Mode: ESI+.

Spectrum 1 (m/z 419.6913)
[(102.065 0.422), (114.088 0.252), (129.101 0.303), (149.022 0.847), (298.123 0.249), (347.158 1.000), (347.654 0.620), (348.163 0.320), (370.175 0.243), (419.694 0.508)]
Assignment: No annotation. Observed at 500 s.

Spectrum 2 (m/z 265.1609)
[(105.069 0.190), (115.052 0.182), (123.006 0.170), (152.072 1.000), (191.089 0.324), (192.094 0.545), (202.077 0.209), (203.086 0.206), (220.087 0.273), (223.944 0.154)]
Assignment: Unknown. Observed at 503 s.

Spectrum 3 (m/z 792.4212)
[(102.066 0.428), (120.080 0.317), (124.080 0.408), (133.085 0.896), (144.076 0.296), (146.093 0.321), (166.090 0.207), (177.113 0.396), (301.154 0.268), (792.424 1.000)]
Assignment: Ion formula probably C39H59N7NaO9+. Another ion of the same compound would help confirm this. Estimated probability 0.69. Observed at 516 s.
Assigned peaks: 792.424 precursor | 146.093 C8H13NNa+ | 120.080 C8H10N+ | 102.066 C3H8N3O+

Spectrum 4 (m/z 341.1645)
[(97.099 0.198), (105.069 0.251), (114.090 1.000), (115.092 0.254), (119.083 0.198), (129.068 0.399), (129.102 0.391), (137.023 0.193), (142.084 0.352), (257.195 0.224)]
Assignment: Low-mass fragments fit 97.099 C7H13+. Observed at 489 s.

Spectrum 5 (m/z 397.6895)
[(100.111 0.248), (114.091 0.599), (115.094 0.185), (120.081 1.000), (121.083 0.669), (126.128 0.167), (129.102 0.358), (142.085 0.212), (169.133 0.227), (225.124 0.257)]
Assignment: Low-mass fragments fit 126.128 C8H16N+, 100.111 C6H14N+. Observed at 494 s.

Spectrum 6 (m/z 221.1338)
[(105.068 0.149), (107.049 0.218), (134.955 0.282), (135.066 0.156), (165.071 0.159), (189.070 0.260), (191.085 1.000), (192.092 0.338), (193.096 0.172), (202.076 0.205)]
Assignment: Neutral losses: C4H8 to 165.071. Observed at 504 s.

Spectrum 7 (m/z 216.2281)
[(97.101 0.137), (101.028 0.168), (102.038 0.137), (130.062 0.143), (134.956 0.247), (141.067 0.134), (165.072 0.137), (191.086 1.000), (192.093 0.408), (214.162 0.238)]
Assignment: No annotation. Observed at 488 s.

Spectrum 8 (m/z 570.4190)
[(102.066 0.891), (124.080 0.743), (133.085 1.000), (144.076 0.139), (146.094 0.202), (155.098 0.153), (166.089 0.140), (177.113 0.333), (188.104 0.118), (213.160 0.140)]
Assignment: Ion C29H56N5O6+, likely [M+H]+ of C29H55N5O6; structure open. Class: Carboxylic acids and derivatives. A better scan would help confirm this. Estimated probability 0.91. Observed at 470 s.
Assigned peaks: 144.076 C5H10N3O2+ | 102.066 C3H8N3O+

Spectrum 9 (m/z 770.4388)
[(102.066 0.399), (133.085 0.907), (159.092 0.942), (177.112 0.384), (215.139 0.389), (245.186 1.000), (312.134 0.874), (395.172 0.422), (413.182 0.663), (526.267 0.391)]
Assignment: Ion formula probably C39H60N7O9+. Estimated probability 0.71. Observed at 513 s.
Assigned peaks: 159.092 C10H11N2+ | 102.066 C3H8N3O+

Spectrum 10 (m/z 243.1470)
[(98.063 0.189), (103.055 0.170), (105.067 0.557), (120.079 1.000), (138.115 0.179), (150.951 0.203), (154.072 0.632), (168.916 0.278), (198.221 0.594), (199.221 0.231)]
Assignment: Unknown. Observed at 505 s.

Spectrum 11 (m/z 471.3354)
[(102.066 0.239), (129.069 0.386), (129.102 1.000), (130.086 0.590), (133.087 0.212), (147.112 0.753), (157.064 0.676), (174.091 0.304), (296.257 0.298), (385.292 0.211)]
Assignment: Not annotated. Observed at 481 s.

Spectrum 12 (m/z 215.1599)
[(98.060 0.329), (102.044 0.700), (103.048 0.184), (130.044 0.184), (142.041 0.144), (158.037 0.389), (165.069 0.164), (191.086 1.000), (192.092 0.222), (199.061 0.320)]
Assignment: No annotation. Observed at 514 s.

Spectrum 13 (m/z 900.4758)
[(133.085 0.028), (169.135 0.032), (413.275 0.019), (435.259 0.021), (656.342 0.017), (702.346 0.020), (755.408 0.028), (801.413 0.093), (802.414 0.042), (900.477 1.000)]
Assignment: Ion formula probably C46H67N7NaO10+. Estimated probability 0.72. Observed at 508 s.
Assigned peaks: 900.477 precursor | 169.135 C9H17N2O+
Possible structures for C46H67N7O10 [M+Na]+ (probability): CC(C)C(NC(=O)C(NC(=O)C(NC(=O)C1CCCN1C(=O)C(Cc1ccccc1)NC(=O)C(NC(=O)C(NC(=O)Cc1ccccc1)C(C)C)C(C)O)C(C)C)C(C)C)C(=O)O (in silico) 6% | CCCC(=O)NC(Cc1ccccc1)C(=O)NC(C(=O)NC(Cc1ccccc1)C(=O)N1CCCC1C(=O)NC(C(=O)NC(C(=O)NC(C(=O)O)C(C)C)C(C)C)C(C)C)C(C)O (in silico) 5% | not listed 89%

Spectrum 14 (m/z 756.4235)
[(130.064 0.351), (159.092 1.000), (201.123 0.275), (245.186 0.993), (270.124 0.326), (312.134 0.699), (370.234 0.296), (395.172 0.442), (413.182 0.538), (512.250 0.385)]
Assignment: [M+H]+ of C38H57N7O9; a weak lead is CCC(C)C1NC(=O)C(C(C)C)NC(=O)C(C(C)O)NC(=O)C(Cc2c[nH]c3ccccc23)NC(=O)C(NC(C)=O)C(C)OC(=O)C(CC(C)C)NC1=O or something close to it. Class: Peptidomimetics. Estimated probability 0.52. Observed at 486 s.
Assigned peaks: 512.250 C26H34N5O6+ | 201.123 C9H17N2O3+ | 159.092 C10H11N2+ | 130.064 C9H8N+
Possible structures for C38H57N7O9 [M+H]+ (probability): CCC(C)C1NC(=O)C(C(C)C)NC(=O)C(C(C)O)NC(=O)C(Cc2c[nH]c3ccccc23)NC(=O)C(NC(C)=O)C(C)OC(=O)C(CC(C)C)NC1=O 38% | not listed 62%

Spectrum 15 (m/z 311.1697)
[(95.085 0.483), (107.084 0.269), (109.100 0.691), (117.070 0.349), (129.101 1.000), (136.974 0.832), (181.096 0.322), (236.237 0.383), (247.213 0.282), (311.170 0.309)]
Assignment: Ion formula probably C19H23N2O2+. A better scan would help confirm this. Estimated probability 0.64. Observed at 520 s.
Assigned peaks: 311.170 precursor | 181.096 C9H13N2O2+ | 129.101 C6H13N2O+ | 117.070 C9H9+ | 109.100 C8H13+ | 107.084 C8H11+ | 95.085 C7H11+

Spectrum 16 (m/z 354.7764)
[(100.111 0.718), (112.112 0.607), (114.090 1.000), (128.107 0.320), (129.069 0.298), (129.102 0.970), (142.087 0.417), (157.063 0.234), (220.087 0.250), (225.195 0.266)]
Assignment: Low-mass fragments fit 112.112 C7H14N+, 100.111 C6H14N+. Observed at 493 s.

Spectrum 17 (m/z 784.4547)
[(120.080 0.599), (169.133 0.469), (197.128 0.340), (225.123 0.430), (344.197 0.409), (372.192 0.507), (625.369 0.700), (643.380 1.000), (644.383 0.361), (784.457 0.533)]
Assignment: [M+H]+ of C40H61N7O9; probably Xentrivalpeptide B, CC(=O)NC(C(=O)NC1C(=O)NC(Cc2ccccc2)C(=O)N2CCCC2C(=O)NC(C(C)C)C(=O)NC(C(C)C)C(=O)NC(C(C)C)C(=O)OC1C)C(C)C or a near isomer. Class: Peptidomimetics. Estimated probability 0.72. Observed at 497 s.
Assigned peaks: 784.457 precursor | 225.123 C11H17N2O3+ | 197.128 C10H17N2O2+ | 169.133 C9H17N2O+ | 120.080 C8H10N+
Possible structures for C40H61N7O9 [M+H]+ (probability): Xentrivalpeptide B, CC(=O)NC(C(=O)NC1C(=O)NC(Cc2ccccc2)C(=O)N2CCCC2C(=O)NC(C(C)C)C(=O)NC(C(C)C)C(=O)NC(C(C)C)C(=O)OC1C)C(C)C 72% | not listed 28%

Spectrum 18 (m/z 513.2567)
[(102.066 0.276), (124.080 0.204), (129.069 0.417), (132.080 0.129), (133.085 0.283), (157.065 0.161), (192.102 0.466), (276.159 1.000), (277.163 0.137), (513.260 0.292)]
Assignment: Ion C28H37N2O7+, likely [M+H]+ of C28H36N2O7; structure open. Estimated probability 0.79. Observed at 469 s.
Assigned peaks: 513.260 precursor | 276.159 C16H22NO3+ | 192.102 C11H14NO2+ | 157.065 C11H9O+ | 132.080 C9H10N+ | 129.069 C10H9+

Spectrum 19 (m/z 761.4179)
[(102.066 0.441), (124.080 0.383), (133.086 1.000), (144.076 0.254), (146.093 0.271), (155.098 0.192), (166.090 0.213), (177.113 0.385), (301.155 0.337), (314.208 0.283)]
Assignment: [M+H]+ of C41H56N6O8; probably xentrivalpeptide Q, CC(C)C(NC(=O)Cc1ccccc1)C(=O)NC1C(=O)NC(Cc2ccccc2)C(=O)N2CCCC2C(=O)NC(C(C)C)C(=O)NC(C(C)C)C(=O)OC1C or a near isomer. Estimated probability 0.76. Observed at 515 s.
Assigned peaks: 144.076 C5H10N3O2+ | 102.066 C3H8N3O+

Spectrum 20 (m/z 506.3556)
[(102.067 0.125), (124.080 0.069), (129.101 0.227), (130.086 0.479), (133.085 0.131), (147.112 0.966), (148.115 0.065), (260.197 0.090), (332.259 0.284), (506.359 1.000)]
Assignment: Ion C28H48N3O5+, likely [M+H]+ of C28H47N3O5; structure open. Estimated probability 0.80. Observed at 478 s.
Assigned peaks: 506.359 precursor | 332.259 C21H34NO2+ | 147.112 C6H15N2O2+ | 130.086 C6H12NO2+ | 129.101 C6H13N2O+

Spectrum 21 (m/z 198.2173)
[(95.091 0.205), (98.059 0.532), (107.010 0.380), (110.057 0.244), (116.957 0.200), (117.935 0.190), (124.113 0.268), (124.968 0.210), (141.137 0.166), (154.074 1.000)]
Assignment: Unassigned. Observed at 487 s.

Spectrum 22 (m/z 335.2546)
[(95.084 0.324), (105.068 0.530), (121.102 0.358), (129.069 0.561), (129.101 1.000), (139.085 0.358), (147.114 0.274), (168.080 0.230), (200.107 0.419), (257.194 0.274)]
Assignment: Not annotated. Observed at 472 s.

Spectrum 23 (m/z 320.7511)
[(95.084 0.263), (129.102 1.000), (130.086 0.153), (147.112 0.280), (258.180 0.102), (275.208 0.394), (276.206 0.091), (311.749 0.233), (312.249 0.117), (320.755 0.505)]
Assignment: No annotation. Observed at 478 s.

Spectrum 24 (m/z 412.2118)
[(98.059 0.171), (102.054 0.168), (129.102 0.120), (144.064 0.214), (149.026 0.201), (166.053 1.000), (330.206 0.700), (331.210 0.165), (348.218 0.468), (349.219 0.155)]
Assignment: Formula candidates: C21H34NO5S+ (92% of fragment height). If right, neutral C21H33NO5S, [M+H]+. Under C21H34NO5S+: main product ions: 166.053 C5H12NO3S+, 149.026 C5H9O3S+, 144.064 C6H10NO3+, 102.054 C4H8NO2+, 98.059 C5H8NO+. Observed at 479 s.

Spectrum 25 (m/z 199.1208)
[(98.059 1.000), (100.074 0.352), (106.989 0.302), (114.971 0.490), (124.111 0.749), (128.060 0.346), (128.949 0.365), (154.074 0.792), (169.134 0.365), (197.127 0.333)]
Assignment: No confident match or formula. Observed at 507 s.

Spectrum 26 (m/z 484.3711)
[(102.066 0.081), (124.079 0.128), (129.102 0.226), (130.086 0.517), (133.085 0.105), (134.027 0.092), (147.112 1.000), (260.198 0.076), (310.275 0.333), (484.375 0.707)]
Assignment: Ion C26H50N3O5+, likely [M+H]+ of C26H49N3O5; structure open. Estimated probability 0.82. Observed at 510 s.
Assigned peaks: 484.375 precursor | 310.275 C19H36NO2+ | 147.112 C6H15N2O2+ | 130.086 C6H12NO2+ | 129.102 C6H13N2O+ | 102.066 C3H8N3O+

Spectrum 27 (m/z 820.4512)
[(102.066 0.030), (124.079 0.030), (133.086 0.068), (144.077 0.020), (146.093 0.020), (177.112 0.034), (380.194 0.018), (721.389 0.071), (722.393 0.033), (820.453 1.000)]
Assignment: [M+Na]+ of C41H63N7O9; a weak lead is Xentrivalpeptide C, CCC(=O)NC(C(=O)NC1C(=O)NC(Cc2ccccc2)C(=O)N2CCCC2C(=O)NC(C(C)C)C(=O)NC(C(C)C)C(=O)NC(C(C)C)C(=O)OC1C)C(C)C or something close to it. Another ion of the same compound would help confirm this. Estimated probability 0.51. Observed at 519 s.
Assigned peaks: 820.453 precursor | 102.066 C3H8N3O+

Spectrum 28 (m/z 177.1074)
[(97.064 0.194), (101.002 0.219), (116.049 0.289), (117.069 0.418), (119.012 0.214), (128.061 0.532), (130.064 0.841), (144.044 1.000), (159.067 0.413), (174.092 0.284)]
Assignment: No annotation. Observed at 503 s.

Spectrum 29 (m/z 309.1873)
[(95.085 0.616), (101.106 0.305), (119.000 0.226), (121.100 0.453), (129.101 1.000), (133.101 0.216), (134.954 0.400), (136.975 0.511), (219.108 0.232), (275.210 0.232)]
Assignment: Low-mass fragments fit 101.106 C5H13N2+. Observed at 505 s.

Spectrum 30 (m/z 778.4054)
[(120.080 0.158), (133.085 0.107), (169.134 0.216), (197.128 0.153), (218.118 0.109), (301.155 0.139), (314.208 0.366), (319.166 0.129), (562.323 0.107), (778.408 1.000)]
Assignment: [M+Na]+ of C38H57N7O9; a weak lead is CCC(C)C1NC(=O)C(C(C)C)NC(=O)C(C(C)O)NC(=O)C(Cc2c[nH]c3ccccc23)NC(=O)C(NC(C)=O)C(C)OC(=O)C(CC(C)C)NC1=O or something close to it. Class: Peptidomimetics. Another ion of the same compound would help confirm this. Estimated probability 0.51. Observed at 492 s.
Assigned peaks: 778.408 precursor | 218.118 C13H16NO2+ | 169.134 C9H17N2O+ | 120.080 C8H10N+

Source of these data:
Species: Photorhabdus or Xenorhabdus
MS platform: impact
Study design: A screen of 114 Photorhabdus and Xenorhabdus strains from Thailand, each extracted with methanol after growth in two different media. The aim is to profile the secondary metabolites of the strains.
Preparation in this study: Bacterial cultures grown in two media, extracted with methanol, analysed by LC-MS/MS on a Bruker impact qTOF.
Material: bacterial culture extract
Extract: methanol
Method: Bruker impact qTOF LC-MS/MS
Project: PhotoXeno Thai screen
MassIVE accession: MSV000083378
